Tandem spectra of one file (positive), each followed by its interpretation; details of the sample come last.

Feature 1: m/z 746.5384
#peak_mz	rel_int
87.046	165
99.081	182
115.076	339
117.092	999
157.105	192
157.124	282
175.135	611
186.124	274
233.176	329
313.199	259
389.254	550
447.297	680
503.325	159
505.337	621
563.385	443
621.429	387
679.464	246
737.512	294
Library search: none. Candidate ion formulas, none certain: C40H76NO11+ (92% of fragment height). Fragments with one fitting formula: 87.046 C4H7O2+. RT 9.4 min.

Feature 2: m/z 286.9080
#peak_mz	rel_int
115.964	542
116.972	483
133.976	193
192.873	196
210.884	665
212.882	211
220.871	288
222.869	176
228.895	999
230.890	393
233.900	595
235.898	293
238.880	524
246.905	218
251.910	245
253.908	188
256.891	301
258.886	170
Reads as inorganic or metal-containing ion. RT 10.6 min.

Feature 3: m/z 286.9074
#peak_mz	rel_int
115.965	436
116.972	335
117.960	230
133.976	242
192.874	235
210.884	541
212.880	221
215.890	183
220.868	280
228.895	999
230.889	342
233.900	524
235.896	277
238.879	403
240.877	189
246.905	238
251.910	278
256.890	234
Reads as inorganic or metal-containing ion. RT 11.0 min.

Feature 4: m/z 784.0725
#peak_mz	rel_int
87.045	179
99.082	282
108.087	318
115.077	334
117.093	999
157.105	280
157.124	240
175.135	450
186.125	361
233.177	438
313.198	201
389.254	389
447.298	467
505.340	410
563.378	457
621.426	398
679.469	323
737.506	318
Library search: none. Formula: undetermined. Fragments with one fitting formula: 157.124 C9H17O2+, 99.082 C6H11O+, 87.045 C4H7O2+. RT 9.6 min.

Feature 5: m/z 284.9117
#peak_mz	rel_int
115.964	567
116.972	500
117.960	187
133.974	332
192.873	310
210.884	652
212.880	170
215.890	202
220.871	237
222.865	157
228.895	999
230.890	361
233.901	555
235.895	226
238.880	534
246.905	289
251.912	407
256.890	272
Reads as inorganic or metal-containing ion. RT 10.7 min.

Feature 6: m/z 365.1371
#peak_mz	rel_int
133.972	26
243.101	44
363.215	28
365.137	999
Ion formula C20H22NaO5+; adduct and structure open. This scan alone may not settle the call. RT 11.3 min.

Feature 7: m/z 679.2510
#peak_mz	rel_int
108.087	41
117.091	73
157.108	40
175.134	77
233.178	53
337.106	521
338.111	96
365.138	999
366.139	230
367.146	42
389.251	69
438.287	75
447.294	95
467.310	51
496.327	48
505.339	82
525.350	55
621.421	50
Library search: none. Formula: undetermined. RT 11.5 min.

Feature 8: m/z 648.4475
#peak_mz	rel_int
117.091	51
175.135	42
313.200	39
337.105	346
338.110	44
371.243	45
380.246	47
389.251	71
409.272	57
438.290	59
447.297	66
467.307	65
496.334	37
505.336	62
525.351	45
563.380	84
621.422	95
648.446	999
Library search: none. Candidate ion formulas, none certain: C37H62NO8+ (85% of fragment height). RT 10.9 min.

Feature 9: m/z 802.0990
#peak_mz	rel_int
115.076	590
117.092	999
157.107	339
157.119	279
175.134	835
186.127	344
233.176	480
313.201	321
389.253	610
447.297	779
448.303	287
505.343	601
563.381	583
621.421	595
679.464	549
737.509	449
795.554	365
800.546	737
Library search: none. Formula: undetermined. RT 9.9 min.

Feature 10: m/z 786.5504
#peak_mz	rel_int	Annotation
108.087	18
117.092	51	C6H13O2+
157.104	15
157.124	18	C9H17O2+
175.135	46	C9H19O3+
186.126	37	C11H17NNa+
215.147	14
233.175	18	C12H25O4+
331.211	17
389.255	29
447.294	47
505.339	38
563.383	38
621.423	42
622.431	18
679.466	33
737.502	31
786.549	999	precursor
Tentatively the lipid PC O-36:6 (C44H78NO7P, [M+Na]+). Another ion of the same compound would help confirm this. RT 9.6 min.

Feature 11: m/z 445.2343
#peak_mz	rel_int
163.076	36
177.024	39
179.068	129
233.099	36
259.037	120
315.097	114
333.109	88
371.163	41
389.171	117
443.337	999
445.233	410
Ion formula probably C20H39NaO7P+. RT 10.9 min.

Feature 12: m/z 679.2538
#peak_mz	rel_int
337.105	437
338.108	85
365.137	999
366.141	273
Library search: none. Candidate ion formulas, none certain: C40H39O10+ (96% of fragment height). RT 10.8 min.

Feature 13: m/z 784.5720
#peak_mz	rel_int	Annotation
99.082	370	C6H11O+
108.088	357
115.076	333	C6H11O2+
117.092	968	C6H13O2+
157.123	474	C9H17O2+
175.134	999	C9H19O3+
186.126	530
233.176	527
389.253	699	C24H37O2S+
447.296	821	C27H43O3S+
505.338	689
563.380	622
564.391	289	C29H59NO5PS+
621.420	603
679.470	357
680.470	309
737.504	409
738.511	309
Tentatively arachidonoyl monothiophosphatidylcholine, CCCCCC=CCC=CCC=CCC=CCCCC(=O)SC(COCCCCCCCCCCCCCCCC)COP(=O)(O)OCC[N+](C)(C)C or a related isomer (C44H83NO6PS, [M]+). This scan alone may not settle the call. RT 9.6 min.
Possible structures for C44H83NO6PS [M]+ (probability): arachidonoyl monothiophosphatidylcholine, CCCCCC=CCC=CCC=CCC=CCCCC(=O)SC(COCCCCCCCCCCCCCCCC)COP(=O)(O)OCC[N+](C)(C)C, p=26%; none of these, p=74%

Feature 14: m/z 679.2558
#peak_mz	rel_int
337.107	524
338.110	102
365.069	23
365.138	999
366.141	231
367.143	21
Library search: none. Candidate ion formulas, none certain: C33H43O15+ (100% of fragment height); C40H39O10+ (100% of fragment height); C28H43N2O17+ (100% of fragment height). RT 10.2 min.

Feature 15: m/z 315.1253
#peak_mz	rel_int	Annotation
105.035	441	C7H5O+
106.038	29
149.060	999	C9H9O2+
150.065	121
Likely Diethylene glycol dibenzoate, O=C(OCCOCCOC(=O)c1ccccc1)c1ccccc1 or a close isomer (C18H18O5, [M+H]+). RT 9.5 min.
Possible structures for C18H18O5 [M+H]+ (probability): Diethylene glycol dibenzoate, O=C(OCCOCCOC(=O)c1ccccc1)c1ccccc1, p=45%; none of these, p=55%

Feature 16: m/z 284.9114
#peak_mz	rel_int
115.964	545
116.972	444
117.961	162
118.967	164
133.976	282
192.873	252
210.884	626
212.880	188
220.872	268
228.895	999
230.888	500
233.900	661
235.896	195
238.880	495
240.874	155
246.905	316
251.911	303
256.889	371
Reads as inorganic or metal-containing ion. RT 11.3 min.

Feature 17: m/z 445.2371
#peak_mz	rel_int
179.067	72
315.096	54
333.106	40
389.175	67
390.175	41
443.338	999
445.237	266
Ion formula probably C20H39NaO7P+. Much of the strong signal is not assigned to this ion. RT 10.4 min.

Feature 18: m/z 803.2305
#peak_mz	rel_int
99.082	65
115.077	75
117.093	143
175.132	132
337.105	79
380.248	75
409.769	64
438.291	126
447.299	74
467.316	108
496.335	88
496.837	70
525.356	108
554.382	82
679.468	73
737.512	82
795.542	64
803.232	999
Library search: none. Formula: undetermined. Fragments with one fitting formula: 117.093 C6H13O2+, 99.082 C6H11O+. RT 9.7 min.

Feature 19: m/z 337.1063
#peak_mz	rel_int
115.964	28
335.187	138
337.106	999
Ion formula probably C20H17O5+. May be an in-source fragment. RT 10.6 min.

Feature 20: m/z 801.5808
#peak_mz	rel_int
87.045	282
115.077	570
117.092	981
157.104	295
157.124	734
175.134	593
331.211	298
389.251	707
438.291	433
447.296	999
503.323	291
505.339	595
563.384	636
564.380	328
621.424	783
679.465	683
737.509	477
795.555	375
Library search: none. Formula: undetermined. Fragments with one fitting formula: 87.045 C4H7O2+. RT 9.9 min.

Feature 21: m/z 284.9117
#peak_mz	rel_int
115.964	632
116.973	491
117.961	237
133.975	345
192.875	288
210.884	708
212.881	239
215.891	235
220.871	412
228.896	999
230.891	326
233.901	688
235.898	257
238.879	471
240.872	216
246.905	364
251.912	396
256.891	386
Reads as inorganic or metal-containing ion. RT 10.2 min.

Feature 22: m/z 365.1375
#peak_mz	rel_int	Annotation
105.033	30	C7H5O+
163.076	39	C10H11O2+
243.098	104	C13H16NaO3+
275.920	32
363.205	33
365.137	999	precursor
Ion formula C20H22NaO5+; adduct and structure open. This scan alone may not settle the call. RT 10.8 min.

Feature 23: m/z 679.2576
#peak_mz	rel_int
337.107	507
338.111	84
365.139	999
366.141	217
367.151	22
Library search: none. Candidate ion formulas, none certain: C33H43O15+ (100% of fragment height); C31H44NaO15+ (100% of fragment height). RT 9.7 min.

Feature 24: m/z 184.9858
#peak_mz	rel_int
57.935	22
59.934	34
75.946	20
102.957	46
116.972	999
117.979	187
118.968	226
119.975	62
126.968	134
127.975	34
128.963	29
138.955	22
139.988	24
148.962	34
Reads as inorganic or metal-containing ion. RT 11.1 min.

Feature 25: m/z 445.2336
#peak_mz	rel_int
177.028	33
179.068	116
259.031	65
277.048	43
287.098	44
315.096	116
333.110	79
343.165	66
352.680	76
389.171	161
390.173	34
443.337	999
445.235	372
Ion formula probably C20H39NaO7P+. Much of the strong signal is not assigned to this ion. RT 11.4 min.

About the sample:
Species: Homo sapiens
MS platform: maXis
Preparation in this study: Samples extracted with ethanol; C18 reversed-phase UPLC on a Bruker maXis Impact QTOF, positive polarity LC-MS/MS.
Run details: clinical group: healthy late preterm infant; method: C18 RP-UPLC maXis Impact positive mode; material: oral cavity swab
MassIVE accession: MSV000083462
